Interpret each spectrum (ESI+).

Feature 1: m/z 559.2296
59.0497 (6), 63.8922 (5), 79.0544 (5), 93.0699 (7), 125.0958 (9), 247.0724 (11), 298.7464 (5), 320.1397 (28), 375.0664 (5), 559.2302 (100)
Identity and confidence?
C31H36NaO8+; most likely C31H36O8 as [M+Na]+. No structure assigned. This ion alone may not settle the call. Confidence 0.83. tR 4.4 min.
Peak assignments: 59.0497 C3H7O+; 79.0544 C6H7+; 93.0699 C7H9+; 125.0958 C8H13O+; 247.0724 C15H12NaO2+; 320.1397 C21H20O3+•; 559.2302 C31H36NaO8+ (precursor)

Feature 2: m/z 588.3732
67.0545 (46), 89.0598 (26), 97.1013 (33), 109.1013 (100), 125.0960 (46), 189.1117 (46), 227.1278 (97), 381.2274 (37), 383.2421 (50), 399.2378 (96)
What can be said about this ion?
Ion formula probably C30H54NO10+. tR 5.3 min.
Peak assignments: 67.0545 C5H7+; 89.0598 C4H9O2+; 97.1013 C7H13+; 109.1013 C8H13+; 125.0960 C8H13O+; 189.1117 C9H17O4+; 227.1278 C12H19O4+; 381.2274 C21H33O6+; 383.2421 C21H35O6+; 399.2378 C21H35O7+

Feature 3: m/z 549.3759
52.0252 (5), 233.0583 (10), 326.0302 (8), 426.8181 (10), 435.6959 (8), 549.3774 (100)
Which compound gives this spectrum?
Ion formula C30H54NaO7+; adduct and structure open. This ion alone may not settle the call. tR 6.4 min.

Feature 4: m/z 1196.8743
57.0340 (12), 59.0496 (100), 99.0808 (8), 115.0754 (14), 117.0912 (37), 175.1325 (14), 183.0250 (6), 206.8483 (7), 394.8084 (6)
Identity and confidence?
By mass alone: 117.0912 C6H13O2+, 115.0754 C6H11O2+, 99.0808 C6H11O+, 59.0496 C3H7O+, 57.0340 C3H5O+. tR 6.5 min.

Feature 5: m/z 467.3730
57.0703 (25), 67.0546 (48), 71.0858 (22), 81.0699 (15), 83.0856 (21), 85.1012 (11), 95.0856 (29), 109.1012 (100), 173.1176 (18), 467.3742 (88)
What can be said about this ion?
Ion formula probably C28H51O5+. Confidence 0.81. tR 7.1 min.
Peak assignments: 57.0703 C4H9+; 67.0546 C5H7+; 71.0858 C5H11+; 81.0699 C6H9+; 83.0856 C6H11+; 85.1012 C6H13+; 95.0856 C7H11+; 109.1012 C8H13+; 173.1176 C9H17O3+; 467.3742 C28H51O5+ (precursor)

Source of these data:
Source: Homo sapiens
Instrument: Q Exactive
Time: day 6
Method: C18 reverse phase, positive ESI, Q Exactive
Clinical group: Staphylococcus aureus device infection
Extract: ethanol-water (1:1)
Treatment: bacteriophage therapy with antibiotics
Material: nasal cavity swab
Title: Bacteriophage
MassIVE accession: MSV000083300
